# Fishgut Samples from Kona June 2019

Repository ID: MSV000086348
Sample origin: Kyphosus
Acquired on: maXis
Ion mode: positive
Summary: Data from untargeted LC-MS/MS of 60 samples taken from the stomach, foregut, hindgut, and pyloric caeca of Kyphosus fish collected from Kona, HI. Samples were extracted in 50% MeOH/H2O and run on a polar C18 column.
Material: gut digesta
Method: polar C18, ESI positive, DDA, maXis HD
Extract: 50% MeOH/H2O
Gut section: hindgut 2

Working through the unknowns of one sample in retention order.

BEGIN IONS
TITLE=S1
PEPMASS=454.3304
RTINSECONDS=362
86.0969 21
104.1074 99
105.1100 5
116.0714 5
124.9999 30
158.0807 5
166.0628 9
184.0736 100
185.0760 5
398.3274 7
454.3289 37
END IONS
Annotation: Probably LPC O-14:0, C22H48NO6P, as [M+H]+. Estimated probability 0.79.
Peak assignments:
  454.3289 = C22H49NO6P+ precursor
  184.0736 = C5H15NO4P+
  166.0628 = C5H13NO3P+
  158.0807 = C7H12NO3+
  124.9999 = C2H6O4P+
  116.0714 = C5H10NO2+
  104.1074 = C5H14NO+
  86.0969 = C5H12N+

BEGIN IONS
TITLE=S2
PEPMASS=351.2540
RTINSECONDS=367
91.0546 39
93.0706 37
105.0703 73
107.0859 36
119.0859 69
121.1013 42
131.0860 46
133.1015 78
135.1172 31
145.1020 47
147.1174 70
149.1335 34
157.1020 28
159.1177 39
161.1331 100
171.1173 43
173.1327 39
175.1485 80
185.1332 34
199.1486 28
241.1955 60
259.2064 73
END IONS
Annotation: C21H35O4+; most likely C21H34O4 as [M+H]+. No structure assigned. Estimated probability 0.92.
Peak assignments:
  259.2064 = C18H27O+ (C3H8O3 lost)
  241.1955 = C18H25+
  185.1332 = C14H17+
  175.1485 = C13H19+
  173.1327 = C13H17+
  171.1173 = C13H15+
  161.1331 = C12H17+
  159.1177 = C12H15+
  157.1020 = C12H13+
  149.1335 = C11H17+
  147.1174 = C11H15+
  145.1020 = C11H13+
  135.1172 = C10H15+
  133.1015 = C10H13+
  131.0860 = C10H11+
  121.1013 = C9H13+
  119.0859 = C9H11+
  107.0859 = C8H11+
  105.0703 = C8H9+
  93.0706 = C7H9+
  91.0546 = C7H7+

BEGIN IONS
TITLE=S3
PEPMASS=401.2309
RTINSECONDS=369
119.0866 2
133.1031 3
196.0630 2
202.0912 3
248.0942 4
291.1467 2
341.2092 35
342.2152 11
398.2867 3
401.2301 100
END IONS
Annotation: C22H34NaO5+; most likely C22H34O5 as [M+Na]+. No structure assigned. A better scan would help confirm this. Estimated probability 0.80.
Possible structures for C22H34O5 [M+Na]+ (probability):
  vitexilactone, CC(=O)OC1CC(C)C(O)(CCC2=CC(=O)OC2)C2(C)CCCC(C)(C)C12 0.39
  CC(=O)OC1CC(C)C(O)(CCC2C=COC2=O)C2(C)CCCC(C)(C)C12 0.07
  CC(=O)OC1CC(C)C(O)(CCC2=COC(=O)C2)C2(C)CCCC(C)(C)C12 0.07
  CC(=O)OC1CC(C)C(O)(CCC2=CCOC2=O)C2(C)CCCC(C)(C)C12 0.07
  other 0.40
Peak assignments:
  401.2301 = C22H34NaO5+ precursor
  341.2092 = C20H30NaO3+ (C2H4O2 lost)
  119.0866 = C9H11+

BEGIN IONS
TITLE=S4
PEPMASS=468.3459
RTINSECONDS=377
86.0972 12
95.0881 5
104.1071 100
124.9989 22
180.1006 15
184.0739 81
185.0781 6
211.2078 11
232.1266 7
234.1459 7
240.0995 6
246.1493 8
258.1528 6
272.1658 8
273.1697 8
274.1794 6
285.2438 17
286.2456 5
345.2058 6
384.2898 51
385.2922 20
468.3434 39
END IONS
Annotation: Probably LPC O-15:0, C23H50NO6P, as [M+H]+. Estimated probability 0.75.
Peak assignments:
  468.3434 = C23H51NO6P+ precursor
  384.2898 = C18H43NO5P+ (C5H8O lost)
  285.2438 = C17H33O3+
  240.0995 = C8H19NO5P+
  184.0739 = C5H15NO4P+
  104.1071 = C5H14NO+
  86.0972 = C5H12N+

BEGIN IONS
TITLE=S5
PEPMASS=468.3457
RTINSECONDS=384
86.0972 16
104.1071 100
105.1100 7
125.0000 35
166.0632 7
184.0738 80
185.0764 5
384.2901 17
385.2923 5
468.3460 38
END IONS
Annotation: Probably LPC O-15:0, C23H50NO6P, as [M+H]+. Estimated probability 0.77.
Peak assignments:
  468.3460 = C23H51NO6P+ precursor
  384.2901 = C18H43NO5P+ (C5H8O lost)
  184.0738 = C5H15NO4P+
  166.0632 = C5H13NO3P+
  125.0000 = C2H6O4P+
  104.1071 = C5H14NO+
  86.0972 = C5H12N+

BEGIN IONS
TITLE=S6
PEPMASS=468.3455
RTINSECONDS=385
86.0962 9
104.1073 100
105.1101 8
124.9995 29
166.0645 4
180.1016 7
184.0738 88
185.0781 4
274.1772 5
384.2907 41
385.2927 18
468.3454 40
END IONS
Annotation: Probably LPC O-15:0, C23H50NO6P, as [M+H]+. Estimated probability 0.77.
Peak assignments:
  468.3454 = C23H51NO6P+ precursor
  184.0738 = C5H15NO4P+
  180.1016 = C10H14NO2+
  124.9995 = C2H6O4P+
  104.1073 = C5H14NO+
  86.0962 = C5H12N+

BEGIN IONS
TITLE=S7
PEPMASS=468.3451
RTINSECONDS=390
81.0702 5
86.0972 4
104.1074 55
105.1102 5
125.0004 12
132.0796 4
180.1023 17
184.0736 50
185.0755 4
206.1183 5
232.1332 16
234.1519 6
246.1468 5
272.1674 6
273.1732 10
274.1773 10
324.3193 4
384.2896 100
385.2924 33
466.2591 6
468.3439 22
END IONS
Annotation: A weak lead: LPC O-15:0, C23H50NO6P, [M+H]+. Estimated probability 0.61.
Peak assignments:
  468.3439 = C23H51NO6P+ precursor
  384.2896 = C18H43NO5P+ (C5H8O lost)
  206.1183 = C12H16NO2+
  184.0736 = C5H15NO4P+
  180.1023 = C10H14NO2+
  125.0004 = C2H6O4P+
  104.1074 = C5H14NO+
  86.0972 = C5H12N+
  81.0702 = C6H9+

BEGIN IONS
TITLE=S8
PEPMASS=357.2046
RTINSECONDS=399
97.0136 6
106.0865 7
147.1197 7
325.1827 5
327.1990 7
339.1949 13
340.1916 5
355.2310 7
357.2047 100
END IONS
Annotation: Best ion formula, uncertain: C20H30NaO4+.

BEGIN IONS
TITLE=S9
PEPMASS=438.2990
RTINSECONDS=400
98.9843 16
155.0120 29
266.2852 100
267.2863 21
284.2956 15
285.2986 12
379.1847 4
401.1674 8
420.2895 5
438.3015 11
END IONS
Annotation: A weak lead: LPE O-16:1, C21H44NO6P, [M+H]+. A better scan would help confirm this. Estimated probability 0.66.
Peak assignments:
  438.3015 = C21H45NO6P+ precursor
  420.2895 = C21H43NO5P+ (H2O lost)
  284.2956 = C18H38NO+
  266.2852 = C18H36N+
  98.9843 = H4O4P+

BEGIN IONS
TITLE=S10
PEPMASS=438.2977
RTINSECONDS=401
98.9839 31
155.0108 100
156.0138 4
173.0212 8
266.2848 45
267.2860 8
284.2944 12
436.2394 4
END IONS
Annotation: C21H45NO6P+; most likely C21H44NO6P as [M+H]+. No structure assigned. Likely class: Glycerophospholipids. Estimated probability 0.93.
Peak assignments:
  284.2944 = C18H38NO+
  266.2848 = C18H36N+
  173.0212 = C3H10O6P+
  155.0108 = C3H8O5P+
  98.9839 = H4O4P+

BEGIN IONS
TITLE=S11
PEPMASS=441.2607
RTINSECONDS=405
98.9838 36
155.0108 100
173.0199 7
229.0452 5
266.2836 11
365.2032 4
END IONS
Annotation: A weak lead: LPG O-14:1, C20H41O8P, [M+H]+. Estimated probability 0.55.
Peak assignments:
  155.0108 = C3H8O5P+
  98.9838 = H4O4P+

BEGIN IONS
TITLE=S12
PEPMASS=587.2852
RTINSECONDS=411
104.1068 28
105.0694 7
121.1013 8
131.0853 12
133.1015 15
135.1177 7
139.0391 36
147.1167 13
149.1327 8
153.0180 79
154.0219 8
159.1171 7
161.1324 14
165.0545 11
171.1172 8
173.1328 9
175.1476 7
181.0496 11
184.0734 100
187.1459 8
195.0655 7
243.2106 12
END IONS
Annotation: Small ions: 173.1328 C13H17+, 171.1172 C13H15+, 161.1324 C12H17+, 159.1171 C12H15+, 149.1327 C11H17+, 147.1167 C11H15+, 135.1177 C10H15+, 133.1015 C10H13+, 131.0853 C10H11+, 121.1013 C9H13+, 105.0694 C8H9+, 104.1068 C5H14NO+. No formula scored well. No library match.

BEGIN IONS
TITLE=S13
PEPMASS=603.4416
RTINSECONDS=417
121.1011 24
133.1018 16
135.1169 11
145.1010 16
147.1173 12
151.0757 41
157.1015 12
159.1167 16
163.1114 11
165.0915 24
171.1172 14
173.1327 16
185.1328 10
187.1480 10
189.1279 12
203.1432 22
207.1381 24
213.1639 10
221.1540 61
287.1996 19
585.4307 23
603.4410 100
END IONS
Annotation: Best ion formula, uncertain: C40H59O4+. Likely class: Prenol lipids. Estimated probability 0.89.
Peak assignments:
  603.4410 = C40H59O4+ precursor
  585.4307 = C40H57O3+ (H2O lost)
  221.1540 = C14H21O2+
  213.1639 = C16H21+
  207.1381 = C13H19O2+
  203.1432 = C14H19O+
  189.1279 = C13H17O+
  187.1480 = C14H19+
  185.1328 = C14H17+
  173.1327 = C13H17+
  171.1172 = C13H15+
  165.0915 = C10H13O2+
  163.1114 = C11H15O+
  159.1167 = C12H15+
  157.1015 = C12H13+
  151.0757 = C9H11O2+
  147.1173 = C11H15+
  145.1010 = C11H13+
  135.1169 = C10H15+
  133.1018 = C10H13+
  121.1011 = C9H13+

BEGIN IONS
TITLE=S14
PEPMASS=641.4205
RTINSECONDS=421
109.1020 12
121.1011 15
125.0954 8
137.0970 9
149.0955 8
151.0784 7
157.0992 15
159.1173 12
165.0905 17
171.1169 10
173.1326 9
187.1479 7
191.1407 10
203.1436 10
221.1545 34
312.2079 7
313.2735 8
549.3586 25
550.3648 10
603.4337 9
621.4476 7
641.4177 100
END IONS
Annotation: [M+H-H2O]+ of C42H58O6; best candidate, uncertain: Fucoxanthin, CC(=O)OC1CC(C)(C)C(=C=CC(C)=CC=CC(C)=CC=CC=C(C)C=CC=C(C)C(=O)CC23OC2(C)CC(O)CC3(C)C)C(C)(O)C1. Likely class: Prenol lipids. Estimated probability 0.56.
Possible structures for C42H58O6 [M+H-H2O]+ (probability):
  Fucoxanthin, CC(=O)OC1CC(C)(C)C(=C=CC(C)=CC=CC(C)=CC=CC=C(C)C=CC=C(C)C(=O)CC23OC2(C)CC(O)CC3(C)C)C(C)(O)C1 0.56
  other 0.44
Peak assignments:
  641.4177 = C42H57O5+ precursor
  549.3586 = C35H49O5+ (C7H8 lost)
  313.2735 = C19H37O3+
  312.2079 = C21H28O2+•
  221.1545 = C14H21O2+
  203.1436 = C14H19O+
  187.1479 = C14H19+
  173.1326 = C13H17+
  171.1169 = C13H15+
  165.0905 = C10H13O2+
  159.1173 = C12H15+
  149.0955 = C10H13O+
  137.0970 = C9H13O+
  121.1011 = C9H13+
  109.1020 = C8H13+

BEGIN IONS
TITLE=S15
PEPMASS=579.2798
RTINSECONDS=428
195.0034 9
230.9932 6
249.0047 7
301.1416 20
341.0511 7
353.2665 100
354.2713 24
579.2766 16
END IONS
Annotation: Probably SQMG 16:0, C25H48O11S, as [M+Na]+. Estimated probability 0.72.
Peak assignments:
  579.2766 = C25H48NaO11S+ precursor
  353.2665 = C19H38NaO4+
  341.0511 = C9H18NaO10S+

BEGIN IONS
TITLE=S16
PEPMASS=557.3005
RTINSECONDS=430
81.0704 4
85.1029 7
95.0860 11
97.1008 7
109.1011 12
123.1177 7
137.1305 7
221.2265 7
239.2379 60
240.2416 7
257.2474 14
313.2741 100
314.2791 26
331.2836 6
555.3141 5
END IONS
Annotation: A weak lead: SQMG 16:0, C25H48O11S, [M+H]+. Estimated probability 0.66.
Peak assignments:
  331.2836 = C19H39O4+
  313.2741 = C19H37O3+
  257.2474 = C16H33O2+
  239.2379 = C16H31O+
  221.2265 = C16H29+
  123.1177 = C9H15+
  109.1011 = C8H13+
  97.1008 = C7H13+
  95.0860 = C7H11+
  81.0704 = C6H9+

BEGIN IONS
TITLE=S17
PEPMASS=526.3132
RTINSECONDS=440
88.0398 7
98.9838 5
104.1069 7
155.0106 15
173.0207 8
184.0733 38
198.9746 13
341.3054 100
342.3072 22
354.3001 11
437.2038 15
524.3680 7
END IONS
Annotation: A weak lead: LPS 18:0, C24H48NO9P, [M+H]+. Estimated probability 0.52.
Peak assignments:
  354.3001 = C21H40NO3+
  341.3054 = C21H41O3+
  184.0733 = C5H15NO4P+
  173.0207 = C3H10O6P+
  155.0106 = C3H8O5P+
  104.1069 = C5H14NO+
  98.9838 = H4O4P+
  88.0398 = C3H6NO2+

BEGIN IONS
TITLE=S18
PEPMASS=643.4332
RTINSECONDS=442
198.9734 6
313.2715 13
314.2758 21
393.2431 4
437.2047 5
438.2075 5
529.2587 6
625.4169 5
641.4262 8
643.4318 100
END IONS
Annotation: Best ion formula, uncertain: C40H60NaO5+. A better scan would help confirm this.

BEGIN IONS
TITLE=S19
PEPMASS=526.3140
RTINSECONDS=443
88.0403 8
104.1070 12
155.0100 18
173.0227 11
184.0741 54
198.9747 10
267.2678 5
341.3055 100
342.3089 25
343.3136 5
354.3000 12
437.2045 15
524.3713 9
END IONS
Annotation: A weak lead: LPS 18:0, C24H48NO9P, [M+H]+. Estimated probability 0.57.
Peak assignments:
  354.3000 = C21H40NO3+
  341.3055 = C21H41O3+
  267.2678 = C18H35O+
  184.0741 = C5H15NO4P+
  155.0100 = C3H8O5P+
  104.1070 = C5H14NO+
  88.0403 = C3H6NO2+

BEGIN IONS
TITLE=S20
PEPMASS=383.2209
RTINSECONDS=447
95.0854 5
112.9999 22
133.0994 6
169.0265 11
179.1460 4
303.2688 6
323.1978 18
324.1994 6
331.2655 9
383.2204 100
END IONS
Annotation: C22H32NaO4+; most likely C22H32O4 as [M+Na]+. No structure assigned. Estimated probability 0.89.
Peak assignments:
  383.2204 = C22H32NaO4+ precursor
  323.1978 = C20H28NaO2+ (C2H4O2 lost)
  169.0265 = C9H6NaO2+
  95.0854 = C7H11+

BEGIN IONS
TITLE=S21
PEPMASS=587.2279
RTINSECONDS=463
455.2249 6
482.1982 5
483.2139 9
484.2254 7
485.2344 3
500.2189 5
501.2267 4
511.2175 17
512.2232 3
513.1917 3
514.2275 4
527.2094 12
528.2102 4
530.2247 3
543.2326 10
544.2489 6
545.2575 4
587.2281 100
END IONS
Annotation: Neutral losses: C2H4O2 to 527.2094, C3H2O3 to 501.2267. No formula scored well. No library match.

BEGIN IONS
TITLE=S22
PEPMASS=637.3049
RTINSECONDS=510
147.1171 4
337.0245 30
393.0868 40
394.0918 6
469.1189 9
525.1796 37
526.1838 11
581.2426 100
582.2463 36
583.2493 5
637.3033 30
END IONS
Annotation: Best ion formula, uncertain: C33H51O8P2+. Estimated probability 0.58.
Peak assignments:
  637.3033 = C33H51O8P2+ precursor
  581.2426 = C29H43O8P2+ (C4H8 lost)
  525.1796 = C25H35O8P2+
  469.1189 = C21H27O8P2+
  393.0868 = C15H23O8P2+
  337.0245 = C11H15O8P2+
  147.1171 = C11H15+
